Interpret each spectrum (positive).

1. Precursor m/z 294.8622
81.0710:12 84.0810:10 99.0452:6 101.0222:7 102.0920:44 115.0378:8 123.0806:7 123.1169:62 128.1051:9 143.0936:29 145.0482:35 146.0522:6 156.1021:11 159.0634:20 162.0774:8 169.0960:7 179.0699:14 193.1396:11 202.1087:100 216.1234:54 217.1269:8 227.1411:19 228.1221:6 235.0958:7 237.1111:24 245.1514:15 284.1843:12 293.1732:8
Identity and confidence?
Small ions: 84.0810 C5H10N+. No confident formula. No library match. It comes off at 161 s.

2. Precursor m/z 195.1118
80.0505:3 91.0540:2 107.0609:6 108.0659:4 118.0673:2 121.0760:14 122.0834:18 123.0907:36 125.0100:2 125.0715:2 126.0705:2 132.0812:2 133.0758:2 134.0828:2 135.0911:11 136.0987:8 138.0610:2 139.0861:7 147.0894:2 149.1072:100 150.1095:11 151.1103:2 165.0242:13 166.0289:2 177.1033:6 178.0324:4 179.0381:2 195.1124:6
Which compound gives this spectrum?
Precursor loses CH2O2 to 149.1072, C2H4O2 to 135.0911. Small ions: 149.1072 C9H13N2+, 135.0911 C8H11N2+, 121.0760 C7H9N2+, 107.0609 C6H7N2+. No confident formula. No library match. It comes off at 155 s.

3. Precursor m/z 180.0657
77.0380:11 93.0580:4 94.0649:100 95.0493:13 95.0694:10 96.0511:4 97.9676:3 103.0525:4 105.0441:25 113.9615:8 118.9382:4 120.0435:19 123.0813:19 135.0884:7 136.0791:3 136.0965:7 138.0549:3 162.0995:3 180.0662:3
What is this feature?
Precursor loses C2H4O2 to 120.0435, C3H2O3 to 94.0649. Formula candidates: C9H10NO3+ (37% of fragment height). Top candidate: [M+H]+ of C9H9NO3. If C9H10NO3+: fragment formulas: 120.0435 C7H6NO+, 95.0493 C6H7O+, 94.0649 C6H8N+, 77.0380 C6H5+. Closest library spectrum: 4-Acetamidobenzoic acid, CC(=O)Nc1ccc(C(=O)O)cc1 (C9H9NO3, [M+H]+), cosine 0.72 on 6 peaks; too weak to name it. It comes off at 134 s.

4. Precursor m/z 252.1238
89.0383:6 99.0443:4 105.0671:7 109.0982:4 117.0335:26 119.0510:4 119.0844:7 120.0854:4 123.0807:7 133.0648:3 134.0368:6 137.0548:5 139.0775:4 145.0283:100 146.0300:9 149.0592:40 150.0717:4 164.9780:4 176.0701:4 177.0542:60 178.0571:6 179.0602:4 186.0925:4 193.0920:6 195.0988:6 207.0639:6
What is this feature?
Reads as calcium adduct ion (CaC7H22N3O4+). Estimated probability 0.59. It comes off at 163 s.

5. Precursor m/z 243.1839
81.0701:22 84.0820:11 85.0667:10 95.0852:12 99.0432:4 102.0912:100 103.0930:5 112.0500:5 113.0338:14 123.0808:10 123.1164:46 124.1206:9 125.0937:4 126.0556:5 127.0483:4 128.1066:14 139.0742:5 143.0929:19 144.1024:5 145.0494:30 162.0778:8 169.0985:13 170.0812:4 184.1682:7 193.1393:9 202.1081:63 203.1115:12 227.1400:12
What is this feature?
Small ions: 144.1024 C7H14NO2+, 126.0556 C6H8NO2+, 123.1164 C9H15+, 95.0852 C7H11+, 81.0701 C6H9+. No confident formula. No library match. It comes off at 15 s.

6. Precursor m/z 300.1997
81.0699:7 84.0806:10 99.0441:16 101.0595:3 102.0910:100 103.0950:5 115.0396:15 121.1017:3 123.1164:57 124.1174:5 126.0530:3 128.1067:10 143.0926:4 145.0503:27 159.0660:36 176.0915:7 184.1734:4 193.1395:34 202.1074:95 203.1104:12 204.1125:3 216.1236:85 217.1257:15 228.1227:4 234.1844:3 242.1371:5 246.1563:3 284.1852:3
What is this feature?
Reads as magnesium adduct ion (MgC12H31NO4Na+). Estimated probability 0.56. It comes off at 158 s.

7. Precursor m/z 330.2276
81.0713:9 84.0809:19[C5H10N+] 95.0847:7[C7H11+] 101.0237:10[C4H5O3+] 102.0275:4 102.0912:100[C5H12NO+] 103.0949:8 105.0325:7 115.0391:3 116.1066:9[C6H14NO+] 117.1085:2 121.1011:5[C9H13+] 123.0828:3 123.1167:37[C9H15+] 124.1191:9 128.1080:13[C7H14NO+] 129.0537:12 138.0659:2 141.0914:2 147.0647:3 149.0580:8 150.0619:2 155.1034:2 184.1702:3 189.0470:2 198.1909:2 261.0406:2 330.2278:32[C17H32NO5+ (precursor)]
Best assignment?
Ion C17H32NO5+, likely [M+H]+ of C17H31NO5; structure open. Estimated probability 0.77. It comes off at 159 s.
Candidates for C17H31NO5 [M+H]+, with the chance of each: CCOC(=O)CCC(=O)OC1CC(C)(C)N(CCO)C(C)(C)C1 (in silico) (0.19) | none of these (0.81)

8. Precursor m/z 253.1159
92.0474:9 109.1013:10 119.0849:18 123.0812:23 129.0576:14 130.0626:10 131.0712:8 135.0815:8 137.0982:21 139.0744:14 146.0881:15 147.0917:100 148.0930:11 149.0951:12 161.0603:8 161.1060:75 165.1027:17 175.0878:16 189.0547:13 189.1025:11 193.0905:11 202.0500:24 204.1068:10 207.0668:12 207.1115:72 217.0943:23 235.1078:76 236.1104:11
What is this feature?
Precursor loses 2 H2O to 217.0943. Small ions: 119.0849 C9H11+. No confident formula. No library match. It comes off at 169 s.

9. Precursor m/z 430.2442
81.0698:3 84.0808:3 95.0853:1 99.0444:5[C5H7O2+] 102.0920:6[C5H12NO+] 115.0386:13[C5H7O3+ (*C(=O)CCC(=O)OC)] 123.1165:19[C9H15+] 124.1204:1 159.0653:33[C7H11O4+ (*CCOC(=O)CCC(=O)OC)] 160.0691:4 176.0922:4 216.1235:100[C10H18NO4+] 217.1268:10 218.1288:1 242.1391:5[C12H20NO4+] 298.2015:1 430.2450:9[C21H36NO8+ (precursor)]
Which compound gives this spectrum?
[M+H]+ of C21H35NO8, probably COC(=O)CCC(=O)OCCN1C(C)(C)CC(OC(=O)CCC(=O)OC)CC1(C)C. Likely class: Carboxylic acids and derivatives. Estimated probability 0.78. It comes off at 178 s.
Candidates for C21H35NO8 [M+H]+, with the chance of each: COC(=O)CCC(=O)OCCN1C(C)(C)CC(OC(=O)CCC(=O)OC)CC1(C)C (0.78) | none of these (0.22)

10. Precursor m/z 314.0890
92.0481:3 93.0567:5 105.0336:4 106.0398:85[C5H4N3+] 107.0400:3 108.0562:14[C5H6N3+] 120.0441:41[C7H6NO+] 121.0476:5 121.0638:3 123.0472:3 123.0783:3 124.0496:19 134.0352:5[C6H4N3O+] 137.0469:5 149.0604:14[C9H9O2+] 170.0711:3 177.0413:100[C7H5N4O2+ (*Cc1cnc2[nH]c(=O)[nH]c(=O)c2n1)] 178.0449:12 195.0507:20[C7H7N4O3+] 197.0818:6[C11H9N4+] 225.0746:3 251.0631:3 268.0827:5[C13H10N5O2+ (loss of CH2O2)] 270.0984:4[C13H12N5O2+ (loss of CO2)] 294.0688:4 296.0783:78[C14H10N5O3+ (loss of H2O)] 297.0844:17 312.0857:7
Identity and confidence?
[M+H]+ of C14H11N5O4, probably 4-[(2,4-dioxo-1H-pteridin-6-yl)methylamino]benzoic acid, O=C(O)c1ccc(NCc2cnc3[nH]c(=O)[nH]c(=O)c3n2)cc1. Likely class: Pteridines and derivatives. Estimated probability 0.74. It comes off at 148 s.
Candidates for C14H11N5O4 [M+H]+, with the chance of each: 4-[(2,4-dioxo-1H-pteridin-6-yl)methylamino]benzoic acid, O=C(O)c1ccc(NCc2cnc3[nH]c(=O)[nH]c(=O)c3n2)cc1 (0.74) | none of these (0.26)

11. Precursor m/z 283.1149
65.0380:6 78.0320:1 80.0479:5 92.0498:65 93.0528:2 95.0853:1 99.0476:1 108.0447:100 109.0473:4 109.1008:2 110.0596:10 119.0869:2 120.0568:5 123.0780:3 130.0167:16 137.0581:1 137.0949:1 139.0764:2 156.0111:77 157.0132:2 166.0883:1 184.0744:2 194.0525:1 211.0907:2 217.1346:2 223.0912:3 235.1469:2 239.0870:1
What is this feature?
Small ions: 108.0447 C6H6NO+, 92.0498 C6H6N+, 65.0380 C5H5+. No confident formula. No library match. It comes off at 166 s.

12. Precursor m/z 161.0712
63.0234:2[C5H3+ (loss of C4H6N2O)] 90.9485:2 95.0480:2 108.0445:4[C6H6NO+ (loss of C3H3N)] 111.0463:2 116.0487:3[C8H6N+ (loss of CH3NO)] 118.0516:4 120.0419:3 121.0393:10[C6H5N2O+ (loss of C3H4)] 132.0659:4 133.0753:11[C8H9N2+ (loss of CO)] 134.0602:20[C8H8NO+ (loss of HCN)] 135.0610:5 143.0600:7[C9H7N2+ (loss of H2O)] 145.0388:7[C8H5N2O+ (loss of CH4)] 146.0426:3 161.0711:100[C9H9N2O+ (precursor)]
Identity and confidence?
Ion C9H9N2O+, likely [M+H]+ of C9H8N2O; structure open. A better scan would help confirm this. Estimated probability 0.92. It comes off at 158 s.
Candidates for C9H8N2O [M+H]+, with the chance of each: 3-methylquinazolin-4-one, Cn1cnc2ccccc2c1=O (0.47) | none of these (0.53)

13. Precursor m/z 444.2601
84.0793:6 99.0434:7[C5H7O2+] 101.0233:9[C4H5O3+] 102.0917:8[C5H12NO+] 115.0378:11 123.0811:5 123.1166:44[C9H15+] 129.0545:8[C6H9O3+] 159.0644:37[C7H11O4+] 160.0691:5 173.0804:29[C8H13O4+] 190.1074:5[C8H16NO4+] 209.0810:5[C11H13O4+] 216.1237:100[C10H18NO4+] 217.1266:12 223.0956:5 230.1389:94[C11H20NO4+] 231.1414:16 242.1397:8[C12H20NO4+] 256.1562:6 265.0969:5 300.1381:6 378.1498:32 379.1539:12 383.1781:11 428.1874:27 429.1848:20 444.2613:17[C22H38NO8+ (precursor)]
Annotation?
Tentative composition C22H38NO8+. Estimated probability 0.69. It comes off at 191 s.
Candidates for C22H37NO8 [M+H]+, with the chance of each: CCOC(=O)CCC(=O)OCCN1C(C)(C)CC(OC(=O)CCC(=O)OC)CC1(C)C (in silico) (0.12) | none of these (0.88)

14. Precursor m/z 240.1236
79.0542:8[C6H7+] 80.0486:6[C5H6N+] 82.0637:6 105.0691:6[C8H9+] 109.1004:5[C8H13+] 113.0605:6[C6H9O2+] 117.0706:8[C9H9+] 120.0803:14[C8H10N+] 123.0788:10 130.0672:7 131.0855:14[C10H11+] 134.0959:100[C9H12N+] 135.0964:18 136.0874:7 137.0987:7 148.1123:29[C10H14N+ (loss of C2H4O4)] 149.1133:10 150.0238:6 152.1090:18 165.0915:7[C10H13O2+ (loss of C2H5NO2)] 166.1229:55[C10H16NO+ (loss of C2H2O3)] 167.1295:7 168.0790:7 170.0629:7 179.0119:6 198.1119:18[C10H16NO3+ (loss of C2H2O)] 212.1282:15[C11H18NO3+ (loss of CO)] 238.1171:5
Annotation?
Ion C12H18NO4+, likely [M+H]+ of C12H17NO4; structure open. Estimated probability 0.82. It comes off at 189 s.

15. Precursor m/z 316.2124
81.0702:9[C6H9+] 82.0738:2 84.0808:11[C5H10N+] 87.0431:1 95.0859:3 96.0872:2 102.0916:100[C5H12NO+] 103.0952:5 104.0976:2 105.0341:5[C7H5O+] 108.0966:1 109.0533:1 115.0392:13[C5H7O3+] 116.0433:3 123.1164:40[C9H15+] 124.1211:1 125.1331:1 128.1070:7[C7H14NO+] 149.0601:21[C9H9O2+] 150.0600:3 316.2135:14[C16H30NO5+ (precursor)]
Annotation?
Ion C16H30NO5+, likely [M+H]+ of C16H29NO5; structure open. Likely class: Fatty Acyls. Estimated probability 0.89. It comes off at 138 s.
Candidates for C16H29NO5 [M+H]+, with the chance of each: COC(=O)CCC(=O)OCCN1C(C)(C)CC(O)CC1(C)C (0.11) | CC1(C)CC(OC(=O)CCCC(=O)O)CC(C)(C)N1CCO (in silico) (0.03) | COC(=O)CCC(=O)OC1CC(C)(C)N(CCO)C(C)(C)C1 (in silico) (0.03) | none of these (0.83)

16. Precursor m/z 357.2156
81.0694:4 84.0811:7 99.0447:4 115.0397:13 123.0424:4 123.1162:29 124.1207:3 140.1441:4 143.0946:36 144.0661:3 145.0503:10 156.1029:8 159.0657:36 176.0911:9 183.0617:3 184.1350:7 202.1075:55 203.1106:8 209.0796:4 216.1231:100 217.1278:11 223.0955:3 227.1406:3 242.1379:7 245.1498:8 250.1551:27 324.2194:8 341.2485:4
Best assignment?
Reads as magnesium adduct ion (MgC17H34N2O2Cl+). Estimated probability 0.51. It comes off at 176 s.

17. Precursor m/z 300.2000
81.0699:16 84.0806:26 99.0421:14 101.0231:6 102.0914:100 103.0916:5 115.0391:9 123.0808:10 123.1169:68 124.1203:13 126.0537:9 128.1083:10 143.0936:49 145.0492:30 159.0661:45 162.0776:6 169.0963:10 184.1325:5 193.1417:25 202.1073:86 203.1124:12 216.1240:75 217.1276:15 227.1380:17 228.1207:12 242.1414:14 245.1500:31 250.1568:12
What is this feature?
Reads as magnesium adduct ion (MgC12H31NO4Na+). Estimated probability 0.56. It comes off at 15 s.

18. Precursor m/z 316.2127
81.0704:5[C6H9+] 84.0812:5[C5H10N+] 85.0658:3 87.0445:1 99.0450:13[C5H7O2+] 102.0909:24[C5H12NO+] 103.0950:2 106.0379:2 115.0391:11[C5H7O3+] 123.1165:10[C9H15+] 126.0560:4 128.1057:2 131.0016:2 136.0616:14 144.0662:5[C6H10NO3+] 149.0607:8[C9H9O2+] 150.0636:1 159.0654:45[C7H11O4+] 160.0682:5 164.0559:3 171.0397:1 176.0918:21[C7H14NO4+] 177.0952:3 184.1711:3 216.1237:100[C10H18NO4+] 217.1266:12 242.1387:2 316.2129:25[C16H30NO5+ (precursor)]
Best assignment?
[M+H]+ of C16H29NO5; a weak lead is COC(=O)CCC(=O)OCCN1C(C)(C)CC(O)CC1(C)C or something close to it. Estimated probability 0.52. It comes off at 15 s.
Candidates for C16H29NO5 [M+H]+, with the chance of each: COC(=O)CCC(=O)OCCN1C(C)(C)CC(O)CC1(C)C (0.37) | C=C(CC(=O)OC)OOCCN1C(C)(C)CC(O)CC1(C)C (0.06) | COC(=O)CCC(=O)OCCN1C(C)(C)CCC(O)C1(C)C (0.03) | none of these (0.54)

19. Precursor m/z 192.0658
77.0327:4 91.0544:12[C7H7+] 95.0866:6 104.0513:9 121.1035:8 123.0840:7 128.0242:5 128.0495:11[C9H6N+ (loss of CH2O2 + H2O)] 129.0677:5 146.0597:100[C9H8NO+ (loss of CH2O2)] 147.0868:4 151.0294:5
What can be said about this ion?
Ion C10H10NO3+, likely [M+H]+ of C10H9NO3; structure open. Estimated probability 0.90. It comes off at 186 s.

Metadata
Species: Lophiostoma corticola
Acquired on: impact HD
Preparation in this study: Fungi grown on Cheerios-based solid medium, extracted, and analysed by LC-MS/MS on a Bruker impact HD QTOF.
Material: fungal culture extract
Medium: Cheerios-based medium
Project: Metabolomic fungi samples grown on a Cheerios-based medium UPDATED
Tags: Metabolomic, fungi, Microbes, Cheerios
